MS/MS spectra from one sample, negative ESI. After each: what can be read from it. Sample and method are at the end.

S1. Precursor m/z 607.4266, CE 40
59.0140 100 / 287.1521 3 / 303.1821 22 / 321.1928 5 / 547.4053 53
Precursor loses C2H4O2 to 547.4053. Retention 927 s.

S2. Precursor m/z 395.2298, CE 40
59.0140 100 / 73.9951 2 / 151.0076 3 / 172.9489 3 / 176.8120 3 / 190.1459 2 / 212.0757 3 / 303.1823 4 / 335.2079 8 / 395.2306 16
Tentative composition C18H35O9-. Another ion of the same compound would help confirm this. Confidence 0.75. Retention 924 s.
Peak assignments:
  59.0140 C2H3O2-
  335.2079 C16H31O7- (loss of C2H4O2)
  395.2306 precursor

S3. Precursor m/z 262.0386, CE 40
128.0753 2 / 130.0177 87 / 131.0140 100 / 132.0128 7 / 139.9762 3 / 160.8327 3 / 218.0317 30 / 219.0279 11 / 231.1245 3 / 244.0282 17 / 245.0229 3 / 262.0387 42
Likely metal adduct ion. Confidence 0.60. Retention 921 s.

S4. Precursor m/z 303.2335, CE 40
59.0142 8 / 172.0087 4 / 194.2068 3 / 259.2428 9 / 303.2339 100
Ion formula C20H31O2-; adduct and structure open. Possibly formed in the source. Retention 928 s.

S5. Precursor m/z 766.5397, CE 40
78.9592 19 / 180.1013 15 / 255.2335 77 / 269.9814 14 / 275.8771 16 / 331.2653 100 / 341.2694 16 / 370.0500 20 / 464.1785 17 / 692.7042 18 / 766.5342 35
Tentative composition C43H77NO8P-. Confidence 0.59. Retention 926 s.
Peak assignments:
  78.9592 O3P-
  255.2335 C16H31O2-
  269.9814 C9H5NO7P-
  331.2653 C22H35O2-
  766.5342 precursor

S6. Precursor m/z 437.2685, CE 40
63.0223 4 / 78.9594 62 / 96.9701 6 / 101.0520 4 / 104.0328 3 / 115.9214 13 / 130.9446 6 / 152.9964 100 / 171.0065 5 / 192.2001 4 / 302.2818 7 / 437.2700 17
A weak lead: LPA 18:0, C21H43O7P, [M-H]-. Confidence 0.65. Retention 922 s.
Peak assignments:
  78.9594 O3P-
  96.9701 H2O4P-
  152.9964 C3H6O5P-
  171.0065 C3H8O6P-
  437.2700 precursor

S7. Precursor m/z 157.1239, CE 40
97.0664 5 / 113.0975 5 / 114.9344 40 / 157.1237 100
C9H17O2-; most likely C9H18O2 as [M-H]-. No structure assigned. Retention 921 s.

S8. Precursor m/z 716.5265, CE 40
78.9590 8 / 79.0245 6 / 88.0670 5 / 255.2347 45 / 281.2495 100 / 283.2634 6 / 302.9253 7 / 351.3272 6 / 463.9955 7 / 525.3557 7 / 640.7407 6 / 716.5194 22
A weak lead: PE 34:1, C39H76NO8P, [M-H]-. Confidence 0.52. Retention 924 s.
Peak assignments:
  78.9590 O3P-
  281.2495 C18H33O2-
  351.3272 C23H43O2-
  716.5194 precursor

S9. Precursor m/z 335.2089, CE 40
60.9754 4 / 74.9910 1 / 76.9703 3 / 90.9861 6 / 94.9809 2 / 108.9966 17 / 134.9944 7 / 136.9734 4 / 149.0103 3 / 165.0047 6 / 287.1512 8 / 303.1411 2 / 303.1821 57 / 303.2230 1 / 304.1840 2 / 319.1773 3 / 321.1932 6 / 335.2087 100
Tentative composition C16H31O7-. Another ion of the same compound would help confirm this. Confidence 0.61. Retention 921 s.
Peak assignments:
  134.9944 C3H3O6-
  136.9734 C2HO7-
  149.0103 C4H5O6-
  165.0047 C4H5O7-
  287.1512 C14H23O6- (loss of C2H8O)
  303.1821 C15H27O6- (loss of CH4O)
  319.1773 C15H27O7- (loss of CH4)
  321.1932 C15H29O7- (loss of CH2)
  335.2087 precursor

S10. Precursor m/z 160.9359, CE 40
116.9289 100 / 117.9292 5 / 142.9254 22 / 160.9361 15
Likely inorganic or metal-containing ion. Confidence 0.80. Retention 928 s.

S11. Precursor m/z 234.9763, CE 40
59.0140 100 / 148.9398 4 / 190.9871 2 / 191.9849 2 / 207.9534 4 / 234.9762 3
Ranked ion formulas (unconfirmed): C6H4ClN2O6- (score 0.10, explains 71%). Retention 924 s.

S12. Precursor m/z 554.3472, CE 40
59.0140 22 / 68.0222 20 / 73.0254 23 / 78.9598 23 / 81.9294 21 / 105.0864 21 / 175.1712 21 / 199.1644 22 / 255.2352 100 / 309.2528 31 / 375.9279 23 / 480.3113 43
Tentative composition C26H53NO9P-. Retention 923 s.

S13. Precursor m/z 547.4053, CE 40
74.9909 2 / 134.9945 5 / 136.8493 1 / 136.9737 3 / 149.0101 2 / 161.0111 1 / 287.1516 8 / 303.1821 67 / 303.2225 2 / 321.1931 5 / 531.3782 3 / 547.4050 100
Ranked ion formulas (unconfirmed): C30H59O6S- (score 0.38, explains 51%). Retention 921 s.

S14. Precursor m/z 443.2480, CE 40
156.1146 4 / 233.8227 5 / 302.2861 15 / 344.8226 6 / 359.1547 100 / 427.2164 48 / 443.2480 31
Ranked ion formulas (unconfirmed): C26H36ClN2O2- (score 0.65, explains 76%); C23H39O6S- (score 0.18, explains 62%). If right, neutral C26H37ClN2O2, [M-H]-. Under C26H36ClN2O2-: main product ions: 427.2164 C25H32ClN2O2-, 359.1547 C20H24ClN2O2-. Retention 922 s.

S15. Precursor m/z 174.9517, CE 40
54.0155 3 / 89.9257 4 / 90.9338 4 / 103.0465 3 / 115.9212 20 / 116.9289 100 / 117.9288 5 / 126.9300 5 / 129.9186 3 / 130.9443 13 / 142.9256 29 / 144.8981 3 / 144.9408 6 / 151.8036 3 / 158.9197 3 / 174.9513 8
Likely inorganic or metal-containing ion. Confidence 0.80. Retention 928 s.

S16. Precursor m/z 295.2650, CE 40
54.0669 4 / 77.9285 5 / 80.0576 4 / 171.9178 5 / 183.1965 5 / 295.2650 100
Ion formula C19H35O2-; adduct and structure open. Retention 925 s.

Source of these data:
Source: Mus musculus
Acquired on: Thermo Q Exactive HF hybrid Orbitrap
Run details: material: anterior cingulate cortex; genotype: FMR1 knockout; sample source: Anterior Cingulate Cortex; chromatography: Reversed phase; Thermo Hypersil GOLD aQ (100 x 2.1mm,1.9um); treatment: KO
Study: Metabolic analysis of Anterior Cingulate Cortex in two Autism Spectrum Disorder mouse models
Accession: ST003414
